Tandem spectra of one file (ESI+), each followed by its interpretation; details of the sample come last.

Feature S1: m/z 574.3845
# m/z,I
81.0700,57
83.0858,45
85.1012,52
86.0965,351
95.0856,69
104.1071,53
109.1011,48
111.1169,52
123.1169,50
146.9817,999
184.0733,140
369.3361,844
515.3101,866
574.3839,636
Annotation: Likely formula C28H58NO7P ([M+Na]+, ion C28H58NNaO7P+). Class: Glycerophospholipids. Elutes at 336 s.
Candidates for C28H58NO7P [M+Na]+, with the chance of each: CC(C)CCCCCCCCCCCCCC(C)CC(=O)OCC(O)COP(=O)([O-])OCC[N+](C)(C)C, p=0.25 | CCCCCCCCCCCCCCCCOC(C)(C)C(COP(=O)([O-])OCC[N+](C)(C)C)OC(C)=O, p=0.08 | other, p=0.67
Peak assignments: 81.0700: C6H9+ | 83.0858: C6H11+ | 85.1012: C6H13+ | 86.0965: C5H12N+ | 95.0856: C7H11+ | 104.1071: C5H14NO+ | 109.1011: C8H13+ | 111.1169: C8H15+ | 123.1169: C9H15+ | 146.9817: C2H5NaO4P+ | 369.3361: C23H45O3+ | 515.3101: C25H49NaO7P+ (C3H9N lost) | 574.3839: C28H58NNaO7P+ (precursor)

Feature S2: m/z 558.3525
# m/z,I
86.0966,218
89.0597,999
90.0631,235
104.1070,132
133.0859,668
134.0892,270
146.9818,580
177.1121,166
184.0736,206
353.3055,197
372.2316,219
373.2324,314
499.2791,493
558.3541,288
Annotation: Probably LPC 19:1, C27H54NO7P, as [M+Na]+. Another ion of the same compound would help confirm this. Elutes at 316 s.
Peak assignments: 86.0966: C5H12N+ | 104.1070: C5H14NO+ | 146.9818: C2H5NaO4P+ | 372.2316: C19H35NO4P+ (C8H19NaO3 lost) | 373.2324: C16H38O7P+ (C11H16NNa lost) | 499.2791: C24H45NaO7P+ (C3H9N lost) | 558.3541: C27H54NNaO7P+ (precursor)

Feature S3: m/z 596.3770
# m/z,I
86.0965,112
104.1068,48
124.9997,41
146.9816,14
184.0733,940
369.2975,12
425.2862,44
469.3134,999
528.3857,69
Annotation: Small ions: 86.0965 C5H12N+. Formula candidates: C30H55NNaO9+, score 0.09. Elutes at 304 s.

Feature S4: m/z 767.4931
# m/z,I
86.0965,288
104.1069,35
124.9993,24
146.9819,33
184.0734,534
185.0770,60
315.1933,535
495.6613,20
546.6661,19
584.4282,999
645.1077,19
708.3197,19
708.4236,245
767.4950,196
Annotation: Tentatively the lipid SM 36:7;O5 (C41H71N2O9P, [M+H]+). Elutes at 312 s.
Peak assignments: 86.0965: C5H12N+ | 708.4236: C38H63NO9P+ (C3H9N lost) | 767.4950: C41H72N2O9P+ (precursor)

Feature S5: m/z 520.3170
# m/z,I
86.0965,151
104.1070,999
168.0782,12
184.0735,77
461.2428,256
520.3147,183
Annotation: Probably LPC O-16:0, C24H52NO6P, as [M+K]+. Another ion of the same compound would help confirm this. Elutes at 301 s.
Peak assignments: 86.0965: C5H12N+ | 104.1070: C5H14NO+ | 461.2428: C21H43KO6P+ (C3H9N lost) | 520.3147: C24H52KNO6P+ (precursor)

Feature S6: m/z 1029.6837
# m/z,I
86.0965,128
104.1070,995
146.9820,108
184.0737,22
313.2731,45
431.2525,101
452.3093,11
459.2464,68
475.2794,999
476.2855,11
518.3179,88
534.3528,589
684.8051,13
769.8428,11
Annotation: Small ions: 104.1070 C5H14NO+, 86.0965 C5H12N+. Elutes at 288 s.

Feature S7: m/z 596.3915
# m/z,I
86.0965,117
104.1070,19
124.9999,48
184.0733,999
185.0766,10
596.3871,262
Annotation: Tentatively the lipid PC 21:0;O (C29H58NO9P, [M+H]+). Elutes at 337 s.
Peak assignments: 86.0965: C5H12N+ | 124.9999: C2H6O4P+ | 596.3871: C29H59NO9P+ (precursor)

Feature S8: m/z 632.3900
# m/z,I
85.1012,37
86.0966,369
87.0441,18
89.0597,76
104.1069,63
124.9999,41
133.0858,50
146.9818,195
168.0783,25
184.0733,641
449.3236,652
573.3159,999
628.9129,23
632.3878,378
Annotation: Tentatively the lipid PC 24:3;O (C32H58NO9P, [M+H]+). This scan alone may not settle the call. Elutes at 311 s.
Peak assignments: 86.0966: C5H12N+ | 104.1069: C5H14NO+ | 124.9999: C2H6O4P+ | 449.3236: C27H45O5+ (C5H14NO4P lost) | 573.3159: C29H50O9P+ (C3H9N lost) | 632.3878: C32H59NO9P+ (precursor)

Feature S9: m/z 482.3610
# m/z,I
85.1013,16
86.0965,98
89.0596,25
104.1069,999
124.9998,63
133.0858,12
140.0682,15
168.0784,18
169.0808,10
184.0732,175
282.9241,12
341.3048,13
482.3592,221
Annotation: Probably LPC O-16:0, C24H52NO6P, as [M+H]+. Elutes at 317 s.
Peak assignments: 86.0965: C5H12N+ | 104.1069: C5H14NO+ | 124.9998: C2H6O4P+ | 482.3592: C24H53NO6P+ (precursor)

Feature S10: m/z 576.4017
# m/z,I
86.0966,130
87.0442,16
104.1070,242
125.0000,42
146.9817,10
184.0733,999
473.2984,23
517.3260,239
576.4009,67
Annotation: Probably LPC 22:2, C30H58NO7P, as [M+H]+. Elutes at 349 s.
Peak assignments: 86.0966: C5H12N+ | 104.1070: C5H14NO+ | 125.0000: C2H6O4P+ | 517.3260: C27H50O7P+ (C3H9N lost) | 576.4009: C30H59NO7P+ (precursor)

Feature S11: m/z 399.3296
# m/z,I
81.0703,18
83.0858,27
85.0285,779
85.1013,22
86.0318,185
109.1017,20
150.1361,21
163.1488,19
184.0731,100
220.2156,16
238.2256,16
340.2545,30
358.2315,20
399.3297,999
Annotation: Tentatively the lipid CAR 16:1 (C23H44NO4, [M]+). The selected precursor is its M+1 isotope peak. Elutes at 284 s.

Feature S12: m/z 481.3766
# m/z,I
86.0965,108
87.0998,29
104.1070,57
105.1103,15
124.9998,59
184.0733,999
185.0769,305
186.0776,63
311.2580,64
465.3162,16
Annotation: Ion formula probably C24H54N2O5P+. Elutes at 275 s.
Peak assignments: 86.0965: C5H12N+ | 104.1070: C5H14NO+ | 124.9998: C2H6O4P+

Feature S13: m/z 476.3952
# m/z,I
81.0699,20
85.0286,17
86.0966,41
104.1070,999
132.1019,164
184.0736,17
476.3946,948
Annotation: Small ions: 104.1070 C5H14NO+. Formula candidates: C26H54NO6+, score 0.83. Elutes at 323 s.

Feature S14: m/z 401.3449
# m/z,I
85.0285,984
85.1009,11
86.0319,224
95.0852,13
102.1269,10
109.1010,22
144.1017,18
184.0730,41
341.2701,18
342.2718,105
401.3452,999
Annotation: Composition C23H46NO4+; not identified further. Class: Fatty Acyls. The selected precursor is its M+1 isotope peak. Elutes at 300 s.

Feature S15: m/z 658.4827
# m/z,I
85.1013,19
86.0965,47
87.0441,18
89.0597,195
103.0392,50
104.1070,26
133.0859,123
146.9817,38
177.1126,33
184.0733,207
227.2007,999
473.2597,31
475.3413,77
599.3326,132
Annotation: Small ions: 103.0392 C4H7O3+, 89.0597 C4H9O2+. Elutes at 319 s.

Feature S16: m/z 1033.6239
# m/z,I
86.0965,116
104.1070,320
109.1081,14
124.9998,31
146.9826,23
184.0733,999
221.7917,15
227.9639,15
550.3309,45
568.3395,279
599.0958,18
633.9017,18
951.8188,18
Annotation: Small ions: 104.1070 C5H14NO+, 86.0965 C5H12N+. Elutes at 282 s.

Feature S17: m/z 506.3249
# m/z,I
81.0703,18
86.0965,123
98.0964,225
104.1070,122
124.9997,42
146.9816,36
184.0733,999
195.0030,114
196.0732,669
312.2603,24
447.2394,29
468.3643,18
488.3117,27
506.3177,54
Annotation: Ion formula probably C25H49NO7P+. Class: Glycerophospholipids. Elutes at 270 s.
Peak assignments: 86.0965: C5H12N+ | 98.0964: C6H12N+ | 104.1070: C5H14NO+ | 124.9997: C2H6O4P+ | 196.0732: C6H15NO4P+

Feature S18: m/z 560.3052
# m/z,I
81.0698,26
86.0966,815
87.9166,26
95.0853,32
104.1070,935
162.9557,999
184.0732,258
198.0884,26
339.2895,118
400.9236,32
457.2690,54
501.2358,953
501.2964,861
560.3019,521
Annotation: Small ions: 104.1070 C5H14NO+, 86.0966 C5H12N+. Elutes at 296 s.

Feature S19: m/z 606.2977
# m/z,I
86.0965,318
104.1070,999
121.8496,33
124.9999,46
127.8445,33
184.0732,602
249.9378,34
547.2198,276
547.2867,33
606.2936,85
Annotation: Tentatively the lipid LPC 22:6 (C30H50NO7P, [M+K]+). Another ion of the same compound would help confirm this. Elutes at 283 s.
Peak assignments: 86.0965: C5H12N+ | 104.1070: C5H14NO+ | 547.2198: C27H41KO7P+ (C3H9N lost) | 606.2936: C30H50KNO7P+ (precursor)

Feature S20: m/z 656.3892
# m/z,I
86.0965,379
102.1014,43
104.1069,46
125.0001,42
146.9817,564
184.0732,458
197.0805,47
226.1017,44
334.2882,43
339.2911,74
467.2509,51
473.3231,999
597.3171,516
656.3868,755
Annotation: Tentatively the lipid PC 24:2;O (C32H60NO9P, [M+Na]+). Elutes at 325 s.
Peak assignments: 86.0965: C5H12N+ | 104.1069: C5H14NO+ | 146.9817: C2H5NaO4P+ | 197.0805: C10H13O4+ | 339.2911: C21H39O3+ | 467.2509: C23H41NaO6P+ (C9H19NO3 lost) | 597.3171: C29H51NaO9P+ (C3H9N lost) | 656.3868: C32H60NNaO9P+ (precursor)

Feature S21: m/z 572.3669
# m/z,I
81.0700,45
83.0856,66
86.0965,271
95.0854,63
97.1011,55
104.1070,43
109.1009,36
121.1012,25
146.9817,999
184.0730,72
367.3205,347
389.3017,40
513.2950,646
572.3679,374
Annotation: Likely formula C28H56NO7P ([M+Na]+, ion C28H56NNaO7P+). Class: Glycerophospholipids. Elutes at 331 s.
Peak assignments: 81.0700: C6H9+ | 83.0856: C6H11+ | 86.0965: C5H12N+ | 95.0854: C7H11+ | 97.1011: C7H13+ | 104.1070: C5H14NO+ | 146.9817: C2H5NaO4P+ | 513.2950: C25H47NaO7P+ (C3H9N lost) | 572.3679: C28H56NNaO7P+ (precursor)

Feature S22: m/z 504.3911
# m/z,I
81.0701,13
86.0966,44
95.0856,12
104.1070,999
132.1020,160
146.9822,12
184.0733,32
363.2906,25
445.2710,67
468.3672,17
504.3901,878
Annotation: Small ions: 104.1070 C5H14NO+. Formula candidates: C27H54NO7+, score 0.54. Elutes at 290 s.

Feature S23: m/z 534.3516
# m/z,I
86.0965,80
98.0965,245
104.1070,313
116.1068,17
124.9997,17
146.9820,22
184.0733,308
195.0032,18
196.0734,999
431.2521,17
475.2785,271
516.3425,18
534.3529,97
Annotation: Probably LPC 19:2, C27H52NO7P, as [M+H]+. Elutes at 296 s.
Peak assignments: 86.0965: C5H12N+ | 98.0965: C6H12N+ | 104.1070: C5H14NO+ | 196.0734: C6H15NO4P+ | 475.2785: C24H44O7P+ (C3H9N lost) | 534.3529: C27H53NO7P+ (precursor)

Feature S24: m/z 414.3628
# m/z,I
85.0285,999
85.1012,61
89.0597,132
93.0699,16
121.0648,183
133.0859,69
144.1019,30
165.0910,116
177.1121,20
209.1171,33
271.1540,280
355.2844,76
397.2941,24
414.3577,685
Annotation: Small ions: 89.0597 C4H9O2+, 85.1012 C6H13+, 85.0285 C4H5O2+. Elutes at 335 s.

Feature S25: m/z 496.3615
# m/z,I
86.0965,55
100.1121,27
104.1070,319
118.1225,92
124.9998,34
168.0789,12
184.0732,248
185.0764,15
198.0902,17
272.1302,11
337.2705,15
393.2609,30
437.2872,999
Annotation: Mass differences fit C3H9N to 437.2872. Small ions: 118.1225 C6H16NO+, 104.1070 C5H14NO+, 86.0965 C5H12N+. Formula candidates: C26H51NNaO6+, score 0.15. Elutes at 306 s.

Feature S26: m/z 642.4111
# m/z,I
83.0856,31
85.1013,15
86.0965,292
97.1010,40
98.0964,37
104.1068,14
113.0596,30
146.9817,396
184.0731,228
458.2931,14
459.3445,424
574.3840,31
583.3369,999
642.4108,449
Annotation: Likely formula C32H62NO8P ([M+Na]+, ion C32H62NNaO8P+). Class: Glycerophospholipids. Elutes at 336 s.
Peak assignments: 86.0965: C5H12N+ | 97.1010: C7H13+ | 146.9817: C2H5NaO4P+ | 583.3369: C29H53NaO8P+ (C3H9N lost) | 642.4108: C32H62NNaO8P+ (precursor)

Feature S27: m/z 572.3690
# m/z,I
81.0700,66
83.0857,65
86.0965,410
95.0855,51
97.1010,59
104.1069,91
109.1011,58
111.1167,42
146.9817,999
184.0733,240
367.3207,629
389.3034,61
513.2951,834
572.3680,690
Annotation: Likely formula C28H56NO7P ([M+Na]+, ion C28H56NNaO7P+). Elutes at 310 s.
Peak assignments: 81.0700: C6H9+ | 83.0857: C6H11+ | 86.0965: C5H12N+ | 95.0855: C7H11+ | 97.1010: C7H13+ | 104.1069: C5H14NO+ | 109.1011: C8H13+ | 111.1167: C8H15+ | 146.9817: C2H5NaO4P+ | 513.2951: C25H47NaO7P+ (C3H9N lost) | 572.3680: C28H56NNaO7P+ (precursor)

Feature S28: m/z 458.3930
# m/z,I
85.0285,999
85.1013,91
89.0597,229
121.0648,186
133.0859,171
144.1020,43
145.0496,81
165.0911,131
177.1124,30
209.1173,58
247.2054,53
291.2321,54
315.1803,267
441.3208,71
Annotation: Small ions: 89.0597 C4H9O2+, 85.1013 C6H13+, 85.0285 C4H5O2+. Elutes at 332 s.

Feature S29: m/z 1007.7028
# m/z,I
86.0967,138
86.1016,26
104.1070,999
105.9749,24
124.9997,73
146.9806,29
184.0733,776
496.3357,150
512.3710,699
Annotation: Small ions: 104.1070 C5H14NO+, 86.0967 C5H12N+. Elutes at 289 s.

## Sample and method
Organism or sample type: Tunicata
MS platform: 6545 Q-TOF LC/MS
Preparation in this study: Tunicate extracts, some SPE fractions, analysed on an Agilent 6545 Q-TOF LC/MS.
Material: tunicate
Method: Agilent 6545 Q-TOF LC/MS
Study: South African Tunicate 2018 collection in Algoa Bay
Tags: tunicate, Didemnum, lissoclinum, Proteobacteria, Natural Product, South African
